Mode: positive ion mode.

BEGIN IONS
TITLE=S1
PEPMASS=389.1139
139.0818 4
139.0934 4
151.0503 4
158.0570 10 C8H9NNaO+
182.0246 4
210.0555 6
230.0813 8
239.1120 6
239.1294 4
253.1316 4
257.0862 8
257.1313 6
279.1054 4
311.1353 100 C16H20N2NaO3+ (loss of CH2O2S)
389.1148 15 C17H22N2NaO5S+ precursor
END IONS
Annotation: [M+Na]+ of C17H22N2O5S; best candidate, uncertain: COC(=O)C(NC(=O)Cc1ccccc1)C1NC(C(=O)O)C(C)(C)S1. Eluted at 2.3 min.
Chance of each structure for C17H22N2O5S [M+Na]+: COC(=O)C(NC(=O)Cc1ccccc1)C1NC(C(=O)O)C(C)(C)S1 (68%); none of these (32%)

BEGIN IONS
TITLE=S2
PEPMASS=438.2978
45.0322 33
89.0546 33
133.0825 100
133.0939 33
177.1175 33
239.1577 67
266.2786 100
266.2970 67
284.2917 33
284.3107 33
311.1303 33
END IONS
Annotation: Ion formula C21H45NO6P+; adduct and structure open. The spectrum may be mixed. Eluted at 2.3 min.

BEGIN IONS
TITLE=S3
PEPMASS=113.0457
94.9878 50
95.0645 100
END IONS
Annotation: Best ion formula, uncertain: C3H5N4O+. Possibly formed in the source. Some main peaks are unassigned, so the spectrum may be mixed. The spectrum may be mixed. Eluted at 2.3 min.

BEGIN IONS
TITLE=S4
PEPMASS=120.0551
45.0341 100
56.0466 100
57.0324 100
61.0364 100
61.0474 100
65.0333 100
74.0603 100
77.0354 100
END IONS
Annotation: Best ion formula, uncertain: C6H6N3+. The call may need more than this one scan. Some main peaks are unassigned, so the spectrum may be mixed. Eluted at 2.3 min.

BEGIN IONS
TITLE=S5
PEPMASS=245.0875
43.0165 12
57.0324 12 C3H5O+
57.0685 25 C4H9+
70.0610 12
87.0386 12
96.0177 12 C3H2N3O+
113.0473 100
114.0836 12
130.0555 12
130.0652 12
131.0655 25
158.1153 12
181.1006 12
END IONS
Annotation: C8H13N4O5+; most likely C8H12N4O5 as [M+H]+. No structure assigned. Eluted at 2.3 min.

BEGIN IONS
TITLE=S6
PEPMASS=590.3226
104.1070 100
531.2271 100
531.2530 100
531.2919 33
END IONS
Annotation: A weak lead: LPC 22:6, C30H50NO7P, [M+Na]+. Eluted at 2.3 min.

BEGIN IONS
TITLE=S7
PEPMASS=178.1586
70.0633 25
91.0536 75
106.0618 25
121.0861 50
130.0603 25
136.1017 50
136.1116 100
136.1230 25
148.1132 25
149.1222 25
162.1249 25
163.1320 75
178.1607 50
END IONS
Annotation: Precursor loses C3H6 to 136.1116. Eluted at 2.3 min.

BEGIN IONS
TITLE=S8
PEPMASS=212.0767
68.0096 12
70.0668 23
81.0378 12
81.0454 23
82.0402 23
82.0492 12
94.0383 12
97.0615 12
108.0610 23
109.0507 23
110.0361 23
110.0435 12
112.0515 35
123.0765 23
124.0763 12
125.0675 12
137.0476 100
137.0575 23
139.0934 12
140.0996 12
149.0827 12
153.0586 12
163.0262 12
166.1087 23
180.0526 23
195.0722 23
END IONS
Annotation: Best ion formula, uncertain: C7H10N5O3+. The call may need more than this one scan. The spectrum may be mixed. Eluted at 2.3 min.

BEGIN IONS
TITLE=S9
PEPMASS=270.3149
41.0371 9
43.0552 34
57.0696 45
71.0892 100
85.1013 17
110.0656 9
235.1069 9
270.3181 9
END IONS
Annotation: Ion formula C18H40N+; adduct and structure open. Some main peaks are unassigned, so the spectrum may be mixed. Eluted at 2.3 min.

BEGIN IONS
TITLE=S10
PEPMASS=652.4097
45.0331 5 C2H5O+
87.0451 15 C4H7O2+
89.0626 85
131.0703 10 C6H11O3+
133.0858 79 C6H13O3+ from *CCOCCOCCO
157.0938 5
175.1016 20
177.1081 32
184.0607 5 C8H10NO4+
221.1325 33 C17H17+
263.1327 5
265.1516 10
265.1608 10
267.1736 5 C19H23O+
286.3093 15 C18H40NO+
309.1728 5
309.1900 15 C14H29O7+ from *CCOCCOCCOCCOCCOCCOCCO
309.2024 5
353.2110 10 C23H29O3+
397.2174 5
397.2622 10
459.2827 5 C20H43O11+ from *OCCOCCOCCOCCOCCOCCOCCOCCOCCOCCO
485.2558 5
503.3033 10 C22H47O12+ from *OCCOCCOCCOCCOCCOCCOCCOCCOCCOCCOCCO
547.3473 10
635.3786 100 C28H59O15+ (loss of NH3)
635.4352 10
652.4119 28 C28H62NO15+ precursor
END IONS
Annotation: Likely HO-PEG14-OH, OCCOCCOCCOCCOCCOCCOCCOCCOCCOCCOCCOCCOCCOCCO (C28H58O15, [M+NH4]+). Eluted at 2.3 min.
Chance of each structure for C28H58O15 [M+NH4]+: HO-PEG14-OH, OCCOCCOCCOCCOCCOCCOCCOCCOCCOCCOCCOCCOCCOCCO (81%); none of these (19%)

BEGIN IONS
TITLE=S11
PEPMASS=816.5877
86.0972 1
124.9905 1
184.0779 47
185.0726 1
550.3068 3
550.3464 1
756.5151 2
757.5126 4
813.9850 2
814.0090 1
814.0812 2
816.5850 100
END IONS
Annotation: Ion formula C46H84NNaO7P+; adduct and structure open. Another ion of the same compound would help confirm this. Eluted at 2.3 min.

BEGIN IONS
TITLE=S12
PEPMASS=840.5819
86.0946 25
184.0760 50 C12H10NO+
657.5186 25
755.5298 75
779.5103 25
781.4732 75
781.5125 100 C45H75NaO7P+ (loss of C3H9N)
781.5557 100
781.5911 25
782.5421 75
782.5775 50
837.9085 25
838.5350 25
838.5757 25
838.6042 50
END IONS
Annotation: Likely the lipid PC O-40:7 (C48H84NO7P, [M+Na]+). Another ion of the same compound would help confirm this. Eluted at 2.3 min.

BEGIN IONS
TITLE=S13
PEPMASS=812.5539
184.0723 86
185.0727 7
629.4846 21
629.5022 7
727.5629 7
753.4885 100 C43H71NaO7P+ (loss of C3H9N)
753.5502 7
754.5110 7
754.5574 7
804.5076 14
804.5594 21
804.6232 7
810.0374 7
END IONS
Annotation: Likely the lipid PC O-38:7 (C46H80NO7P, [M+Na]+). Another ion of the same compound would help confirm this. Eluted at 2.3 min.

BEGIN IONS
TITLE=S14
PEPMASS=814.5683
86.0921 3
184.0609 14 C8H10NO4+
184.0761 33 C12H10NO+
729.4935 3
753.4962 6
754.4956 3
755.4532 17
755.5189 20
755.5652 9
755.6579 3
812.0504 3
812.1104 3
812.5069 6
812.5469 9
812.5590 6
812.6471 6
814.5670 100 C46H82NNaO7P+ precursor
END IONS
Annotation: Best ion formula, uncertain: C46H82NNaO7P+. Another ion of the same compound would help confirm this. Eluted at 2.3 min.

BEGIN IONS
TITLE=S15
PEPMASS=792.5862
125.0000 1
184.0723 60 C5H15NO4P+
185.0746 1
651.5369 3
733.5222 1
788.5489 2
788.5963 2
790.0886 2
792.5908 100 C46H83NO7P+ precursor
END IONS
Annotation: C46H83NO7P+; most likely C46H82NO7P as [M+H]+. No structure assigned. Class: Glycerophospholipids. Eluted at 2.3 min.

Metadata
Sample origin: Homo sapiens
Acquired on: ABI Sciex 6600 TripleTOF
Sample: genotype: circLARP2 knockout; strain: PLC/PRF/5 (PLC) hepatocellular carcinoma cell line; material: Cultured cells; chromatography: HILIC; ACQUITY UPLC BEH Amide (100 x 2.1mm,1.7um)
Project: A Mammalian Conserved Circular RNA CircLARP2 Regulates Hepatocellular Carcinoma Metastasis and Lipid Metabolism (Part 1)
